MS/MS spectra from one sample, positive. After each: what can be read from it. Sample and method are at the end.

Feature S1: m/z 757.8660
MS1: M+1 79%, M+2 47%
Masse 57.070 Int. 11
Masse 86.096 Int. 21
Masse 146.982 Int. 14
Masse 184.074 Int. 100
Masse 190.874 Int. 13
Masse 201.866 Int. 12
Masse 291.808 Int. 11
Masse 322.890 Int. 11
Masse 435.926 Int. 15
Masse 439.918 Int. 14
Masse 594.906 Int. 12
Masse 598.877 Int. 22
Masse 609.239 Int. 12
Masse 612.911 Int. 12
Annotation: Low-mass fragments fit 86.096 C5H12N+, 57.070 C4H9+. Retention 19.1 min. Collision energy 32.

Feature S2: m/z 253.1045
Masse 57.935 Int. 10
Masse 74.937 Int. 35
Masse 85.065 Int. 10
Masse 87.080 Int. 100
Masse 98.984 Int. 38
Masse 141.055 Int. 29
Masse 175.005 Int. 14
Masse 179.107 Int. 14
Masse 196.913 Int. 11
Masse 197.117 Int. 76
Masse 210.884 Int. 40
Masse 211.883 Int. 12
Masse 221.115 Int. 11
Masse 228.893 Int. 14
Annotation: Low-mass fragments fit 141.055 C7H9O3+, 87.080 C5H11O+, 85.065 C5H9O+. The spectrum may be mixed. Retention 19.3 min. Collision energy 32.

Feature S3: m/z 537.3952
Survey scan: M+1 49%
Masse 57.070 Int. 1 <C4H9+>
Masse 71.086 Int. 1 <C5H11+>
Masse 85.101 Int. 1 <C6H13+>
Masse 369.211 Int. 1
Masse 537.395 Int. 100 <precursor>
Annotation: Best ion formula, uncertain: C35H53O4+. Retention 19.2 min. Collision energy 32.

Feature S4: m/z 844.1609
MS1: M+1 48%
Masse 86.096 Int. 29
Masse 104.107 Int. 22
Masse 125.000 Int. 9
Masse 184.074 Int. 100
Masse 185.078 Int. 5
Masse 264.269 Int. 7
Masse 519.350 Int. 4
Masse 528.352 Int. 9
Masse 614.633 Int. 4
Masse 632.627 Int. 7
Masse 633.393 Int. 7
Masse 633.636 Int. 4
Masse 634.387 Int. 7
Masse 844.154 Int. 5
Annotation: Low-mass fragments fit 104.107 C5H14NO+, 86.096 C5H12N+. Often a marker: 104.107 (choline); isomers are possible. Retention 18.0 min. Collision energy 32.

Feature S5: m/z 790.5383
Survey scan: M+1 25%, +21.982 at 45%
Masse 67.054 Int. 21 <C5H7+>
Masse 69.070 Int. 15 <C5H9+>
Masse 79.054 Int. 14 <C6H7+>
Masse 81.070 Int. 23 <C6H9+>
Masse 83.086 Int. 13 <C6H11+>
Masse 91.054 Int. 16 <C7H7+>
Masse 93.071 Int. 17 <C7H9+>
Masse 95.086 Int. 27 <C7H11+>
Masse 109.101 Int. 13 <C8H13+>
Masse 131.086 Int. 12 <C10H11+>
Masse 135.116 Int. 12 <C10H15+>
Masse 184.074 Int. 53 <C5H15NO4P+>
Masse 605.551 Int. 57 <C39H73O4+ loss of C6H4NO4P>
Masse 649.518 Int. 100
Annotation: Best ion formula, uncertain: C45H77NO8P+. Class: Glycerophospholipids. A better scan would help confirm this. Retention 18.2 min. Collision energy 32.

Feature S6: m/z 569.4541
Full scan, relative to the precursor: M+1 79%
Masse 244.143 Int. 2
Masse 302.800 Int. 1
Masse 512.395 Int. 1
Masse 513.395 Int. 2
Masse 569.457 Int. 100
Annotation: Composition C35H62NaO4+; not identified further. Another ion of the same compound would help confirm this. Retention 18.7 min. Collision energy 32.

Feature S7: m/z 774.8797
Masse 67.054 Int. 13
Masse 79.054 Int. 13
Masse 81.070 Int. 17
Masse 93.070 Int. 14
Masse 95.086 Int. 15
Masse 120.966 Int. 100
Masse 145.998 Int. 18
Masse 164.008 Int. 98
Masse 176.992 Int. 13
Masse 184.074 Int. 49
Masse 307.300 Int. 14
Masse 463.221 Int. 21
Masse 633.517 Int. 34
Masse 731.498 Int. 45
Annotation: Low-mass fragments fit 95.086 C7H11+, 93.070 C7H9+, 81.070 C6H9+, 79.054 C6H7+, 67.054 C5H7+. The spectrum may be mixed. Retention 19.2 min. Collision energy 32.

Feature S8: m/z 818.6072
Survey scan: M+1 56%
Masse 86.096 Int. 11 <C5H12N+>
Masse 125.000 Int. 6 <C2H6O4P+>
Masse 146.981 Int. 2
Masse 184.074 Int. 100 <C5H15NO4P+>
Masse 601.514 Int. 2
Masse 602.518 Int. 2
Annotation: Ion C48H85NO7P+, likely [M+H]+ of C48H84NO7P; structure open. Class: Glycerophospholipids. Retention 19.0 min. Collision energy 32.

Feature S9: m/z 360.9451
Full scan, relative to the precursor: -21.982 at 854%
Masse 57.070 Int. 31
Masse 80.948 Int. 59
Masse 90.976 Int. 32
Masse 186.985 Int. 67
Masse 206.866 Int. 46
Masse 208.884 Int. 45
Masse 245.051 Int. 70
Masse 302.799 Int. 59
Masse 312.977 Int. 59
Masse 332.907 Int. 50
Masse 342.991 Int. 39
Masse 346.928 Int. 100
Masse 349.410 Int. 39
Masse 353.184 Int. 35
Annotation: Likely inorganic or metal-containing ion. Retention 19.3 min. Collision energy 32.

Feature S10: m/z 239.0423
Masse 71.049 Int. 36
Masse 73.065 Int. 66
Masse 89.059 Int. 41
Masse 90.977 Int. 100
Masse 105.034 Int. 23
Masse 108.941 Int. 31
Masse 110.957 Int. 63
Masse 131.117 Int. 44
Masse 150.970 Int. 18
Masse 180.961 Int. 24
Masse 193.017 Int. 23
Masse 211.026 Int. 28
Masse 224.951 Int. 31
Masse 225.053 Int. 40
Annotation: Low-mass fragments fit 89.059 C4H9O2+, 73.065 C4H9O+, 71.049 C4H7O+. Often a marker: 89.059 (polyethylene glycol unit); isomers are possible. The spectrum may be mixed. Retention 19.0 min. Collision energy 32.

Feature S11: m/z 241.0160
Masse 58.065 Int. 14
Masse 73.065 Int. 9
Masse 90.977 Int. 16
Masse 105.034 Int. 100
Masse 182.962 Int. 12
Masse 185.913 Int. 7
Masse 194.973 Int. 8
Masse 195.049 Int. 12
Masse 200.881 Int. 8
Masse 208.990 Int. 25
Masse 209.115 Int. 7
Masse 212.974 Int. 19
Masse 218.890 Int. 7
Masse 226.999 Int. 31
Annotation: Unknown. The spectrum may be mixed. Retention 19.5 min. Collision energy 32.

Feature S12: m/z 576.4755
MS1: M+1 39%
Masse 57.070 Int. 56 <C4H9+>
Masse 67.054 Int. 64 <C5H7+>
Masse 69.070 Int. 28 <C5H9+>
Masse 71.086 Int. 37 <C5H11+>
Masse 79.054 Int. 23 <C6H7+>
Masse 81.070 Int. 94 <C6H9+>
Masse 83.086 Int. 35 <C6H11+>
Masse 85.102 Int. 27 <C6H13+>
Masse 93.070 Int. 30 <C7H9+>
Masse 95.086 Int. 100 <C7H11+>
Masse 97.101 Int. 23 <C7H13+>
Masse 109.102 Int. 54 <C8H13+>
Masse 123.118 Int. 23
Masse 239.236 Int. 23
Annotation: Probably Cer 34:1;O2, C34H67NO3, as [M+K]+. Another ion of the same compound would help confirm this. Retention 18.2 min. Collision energy 32.

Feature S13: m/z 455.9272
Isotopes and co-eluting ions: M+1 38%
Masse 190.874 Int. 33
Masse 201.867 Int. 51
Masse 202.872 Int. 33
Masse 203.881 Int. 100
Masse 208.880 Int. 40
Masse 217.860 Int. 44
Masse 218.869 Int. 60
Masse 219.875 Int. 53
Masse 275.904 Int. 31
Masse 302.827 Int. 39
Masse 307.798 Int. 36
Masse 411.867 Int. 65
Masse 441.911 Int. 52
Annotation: Likely inorganic or metal-containing ion. Retention 18.7 min. Collision energy 32.

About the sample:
Mass spectrometer: Thermo Q Exactive HF-X Orbitrap
Run type: pooled QC
Sample: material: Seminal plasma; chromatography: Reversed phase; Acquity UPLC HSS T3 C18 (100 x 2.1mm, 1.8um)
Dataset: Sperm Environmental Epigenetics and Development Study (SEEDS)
